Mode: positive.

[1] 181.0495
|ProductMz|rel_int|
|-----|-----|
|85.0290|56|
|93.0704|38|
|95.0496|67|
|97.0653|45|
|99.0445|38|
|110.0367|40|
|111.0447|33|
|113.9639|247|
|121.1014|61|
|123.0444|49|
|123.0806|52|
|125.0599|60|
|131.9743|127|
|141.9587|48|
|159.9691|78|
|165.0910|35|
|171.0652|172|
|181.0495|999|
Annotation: Composition C9H9O4+; not identified further. RT = 2.5 min

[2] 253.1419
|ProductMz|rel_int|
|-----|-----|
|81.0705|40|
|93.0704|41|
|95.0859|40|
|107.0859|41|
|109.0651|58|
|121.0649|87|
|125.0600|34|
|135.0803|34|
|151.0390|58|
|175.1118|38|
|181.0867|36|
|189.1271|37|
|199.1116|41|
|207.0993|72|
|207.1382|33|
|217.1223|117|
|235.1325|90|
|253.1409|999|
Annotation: Mass differences fit H2O to 235.1325, 2 H2O to 217.1223, C2H6O to 207.0993, 3 H2O to 199.1116. Low-mass fragments fit 125.0600 C7H9O2+, 121.0649 C8H9O+, 109.0651 C7H9O+, 107.0859 C8H11+, 95.0859 C7H11+, 81.0705 C6H9+. RT = 2.6 min

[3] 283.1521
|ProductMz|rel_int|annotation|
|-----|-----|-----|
|80.0239|108||
|99.0445|160|C5H7O2+ (loss of C8H17NaO3)|
|101.0603|75|C5H9O2+ (loss of C8H15NaO3)|
|109.0652|78|C7H9O+ (loss of C6H15NaO4)|
|121.0286|89|C7H5O2+ (loss of C6H19NaO3)|
|123.0418|999|C5H8NaO2+ (loss of C8H16O3)|
|123.0805|73|C8H11O+ (loss of C5H13NaO4)|
|124.0447|79||
|165.0903|104|C10H13O2+ (loss of C3H11NaO3)|
|167.0679|103|C7H12NaO3+ (loss of C6H12O2)|
|183.1013|100|C10H15O3+ (loss of C3H9NaO2)|
|207.1013|66||
|225.1109|186|C10H18NaO4+ (loss of C3H6O)|
|247.1326|85||
|251.1252|259|C12H20NaO4+ (loss of CH4O)|
|265.1427|231||
|267.1710|117||
|283.1510|659|C13H24NaO5+ precursor|
Annotation: Best ion formula, uncertain: C13H24NaO5+. This scan alone may not settle the call. RT = 2.5 min

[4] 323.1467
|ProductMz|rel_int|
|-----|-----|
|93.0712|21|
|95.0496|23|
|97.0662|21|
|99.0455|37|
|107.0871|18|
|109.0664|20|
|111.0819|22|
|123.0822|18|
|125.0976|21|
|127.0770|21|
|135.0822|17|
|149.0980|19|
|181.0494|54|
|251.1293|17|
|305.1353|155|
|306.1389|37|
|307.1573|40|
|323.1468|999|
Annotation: Best ion formula, uncertain: C15H24NaO6+. This scan alone may not settle the call. RT = 2.4 min

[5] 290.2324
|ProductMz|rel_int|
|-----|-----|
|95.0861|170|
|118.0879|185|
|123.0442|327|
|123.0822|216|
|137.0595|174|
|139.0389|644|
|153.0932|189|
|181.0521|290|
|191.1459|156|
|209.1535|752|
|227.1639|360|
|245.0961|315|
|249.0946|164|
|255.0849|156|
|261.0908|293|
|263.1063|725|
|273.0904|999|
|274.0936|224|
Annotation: Composition C15H32NO4+; not identified further. This scan alone may not settle the call. Some main peaks are unassigned, so the spectrum may be mixed. RT = 2.4 min

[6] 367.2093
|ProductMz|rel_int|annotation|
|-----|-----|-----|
|99.0446|14|C5H7O2+|
|109.0663|12||
|139.0501|31||
|148.0505|15||
|165.0927|12||
|181.0522|13||
|218.1287|115||
|236.1166|16||
|236.1392|304||
|237.1458|23|C12H22NaO3+ (loss of C6H10O3)|
|309.1667|35|C15H26NaO5+ (loss of C3H6O)|
|331.1945|12||
|337.1812|13||
|349.1656|15||
|349.2045|83||
|350.2033|22||
|351.2194|39||
|367.2101|999|C18H32NaO6+ precursor|
Annotation: Best ion formula, uncertain: C18H32NaO6+. This scan alone may not settle the call. RT = 2.5 min

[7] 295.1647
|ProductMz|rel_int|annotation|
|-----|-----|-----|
|89.0602|59||
|93.0704|62|C7H9+|
|97.0651|56|C6H9O+ (loss of C9H14N2O3)|
|107.0495|96|C7H7O+ (loss of C8H16N2O3)|
|121.0399|86|C6H5N2O+ (loss of C9H18O3)|
|121.1013|60|C9H13+ (loss of C6H10N2O4)|
|131.0491|71|C9H7O+ (loss of C6H16N2O3)|
|133.0648|180|C9H9O+ (loss of C6H14N2O3)|
|139.0502|999|C6H7N2O2+ (loss of C9H16O2)|
|140.0540|70||
|151.0389|150|C8H7O3+ (loss of C7H16N2O)|
|181.0493|89|C9H9O4+ (loss of C6H14N2)|
|199.0754|58|C13H11O2+ (loss of C2H12N2O2)|
|211.0754|106||
|237.0907|185||
|261.1276|70||
|279.1373|247||
|295.1661|891|C15H23N2O4+ precursor|
Annotation: Best ion formula, uncertain: C15H23N2O4+. This scan alone may not settle the call. RT = 2.5 min

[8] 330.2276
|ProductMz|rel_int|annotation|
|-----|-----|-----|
|83.0497|208|C5H7O+|
|99.0445|265|C5H7O2+|
|101.0601|442|C5H9O2+|
|111.0443|479|C6H7O2+|
|127.0755|479|C7H11O2+|
|129.0549|382|C6H9O3+|
|137.0598|604|C8H9O2+ (loss of C9H23NO3)|
|149.0597|246|C9H9O2+ (loss of C8H23NO3)|
|151.0390|683|C8H7O3+ (loss of C9H25NO2)|
|151.0754|999|C9H11O2+ (loss of C8H21NO3)|
|163.0754|249|C10H11O2+ (loss of C7H21NO3)|
|181.0494|204|C9H9O4+ (loss of C8H23NO)|
|189.0908|384||
|209.1201|225||
|227.1067|331||
|255.1012|306||
|267.1585|270|C15H23O4+ (loss of C2H9NO)|
|287.1273|484||
Annotation: Best ion formula, uncertain: C17H32NO5+. RT = 2.6 min

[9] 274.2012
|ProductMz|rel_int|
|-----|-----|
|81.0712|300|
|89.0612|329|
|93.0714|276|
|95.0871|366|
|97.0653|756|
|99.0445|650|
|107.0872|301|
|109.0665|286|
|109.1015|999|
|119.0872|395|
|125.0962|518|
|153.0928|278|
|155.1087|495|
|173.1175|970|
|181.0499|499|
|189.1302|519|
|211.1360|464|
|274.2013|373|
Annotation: Composition C14H28NO4+; not identified further. This scan alone may not settle the call. RT = 2.5 min

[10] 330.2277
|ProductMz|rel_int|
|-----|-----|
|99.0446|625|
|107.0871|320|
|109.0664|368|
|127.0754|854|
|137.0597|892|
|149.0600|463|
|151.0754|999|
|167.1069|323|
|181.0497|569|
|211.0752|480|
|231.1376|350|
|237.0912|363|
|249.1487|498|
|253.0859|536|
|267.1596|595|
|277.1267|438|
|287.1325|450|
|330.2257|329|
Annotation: Best ion formula, uncertain: C17H32NO5+. This scan alone may not settle the call. RT = 2.5 min

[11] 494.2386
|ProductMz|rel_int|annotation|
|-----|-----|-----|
|99.0819|31||
|133.0648|42|C9H9O+|
|181.0495|52|C9H9O4+|
|211.0751|133|C14H11O2+|
|221.0959|30||
|223.0753|138|C15H11O2+|
|223.1150|68||
|225.0918|38||
|237.0908|338|C16H13O2+|
|238.0991|84||
|251.1060|70|C17H15O2+|
|251.1435|66|C18H19O+|
|261.1270|254|C19H17O+|
|262.1306|64||
|279.1377|999||
|280.1411|255||
|297.1483|627|C19H21O3+ (loss of C6H15NO6)|
|298.1515|161||
Annotation: Composition C25H36NO9+; not identified further. RT = 2.5 min

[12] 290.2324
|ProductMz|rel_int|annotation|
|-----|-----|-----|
|99.0445|49|C5H7O2+ (loss of C10H25NO2)|
|109.1015|416|C8H13+ (loss of C7H19NO4)|
|110.1047|43||
|123.0807|99|C8H11O+ (loss of C7H21NO3)|
|127.1119|597|C8H15O+ (loss of C7H17NO3)|
|128.1152|69||
|133.1012|51|C10H13+ (loss of C5H19NO4)|
|149.1325|66|C11H17+ (loss of C4H15NO4)|
|151.1117|123|C10H15O+ (loss of C5H17NO3)|
|167.1430|55||
|173.1325|56|C13H17+ (loss of C2H15NO4)|
|181.0495|127||
|191.1430|118|C13H19O+ (loss of C2H13NO3)|
|209.1535|471|C13H21O2+ (loss of C2H11NO2)|
|210.1570|79||
|227.1640|999|C13H23O3+ (loss of C2H9NO)|
|228.1674|163||
|290.2322|46|C15H32NO4+ precursor|
Annotation: C15H32NO4+; most likely C15H28O4 as [M+NH4]+. No structure assigned. RT = 2.5 min

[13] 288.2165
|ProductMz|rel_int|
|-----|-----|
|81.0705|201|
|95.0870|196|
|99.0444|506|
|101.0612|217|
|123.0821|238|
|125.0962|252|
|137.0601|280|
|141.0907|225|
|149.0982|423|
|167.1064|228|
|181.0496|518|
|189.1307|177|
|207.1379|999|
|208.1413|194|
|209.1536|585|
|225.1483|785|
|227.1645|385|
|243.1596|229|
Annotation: C15H30NO4+; most likely C15H26O4 as [M+NH4]+. No structure assigned. RT = 2.5 min

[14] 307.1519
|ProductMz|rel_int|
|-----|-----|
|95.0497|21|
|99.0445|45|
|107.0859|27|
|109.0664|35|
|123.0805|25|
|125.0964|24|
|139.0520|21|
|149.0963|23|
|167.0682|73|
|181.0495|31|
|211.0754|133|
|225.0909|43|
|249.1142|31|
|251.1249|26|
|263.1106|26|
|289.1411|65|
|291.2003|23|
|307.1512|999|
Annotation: Best ion formula, uncertain: C15H24NaO5+. This scan alone may not settle the call. RT = 2.5 min

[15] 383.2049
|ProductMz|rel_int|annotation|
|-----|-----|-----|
|95.0506|19||
|99.0455|21||
|109.0664|16||
|123.0436|34|C7H7O2+|
|140.0684|40||
|149.0595|16|C9H9O2+|
|163.0757|24|C10H11O2+|
|167.0715|22|C9H11O3+|
|181.0518|20||
|206.0909|53||
|251.1254|39|C12H20NaO4+ (loss of C6H12O3)|
|283.1562|17||
|323.1824|32|C16H28NaO5+ (loss of C2H4O2)|
|325.1612|49||
|365.1944|98|C18H30NaO6+ (loss of H2O)|
|366.1963|25||
|367.2148|20||
|383.2043|999|C18H32NaO7+ precursor|
Annotation: Best ion formula, uncertain: C18H32NaO7+. RT = 2.4 min

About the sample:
Listed for the study as a whole: Homo sapiens, environmental samples
MS platform: Orbitrap (Q-Exactive)
Study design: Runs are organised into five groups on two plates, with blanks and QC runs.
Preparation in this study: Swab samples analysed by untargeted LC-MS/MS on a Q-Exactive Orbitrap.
Material: swab
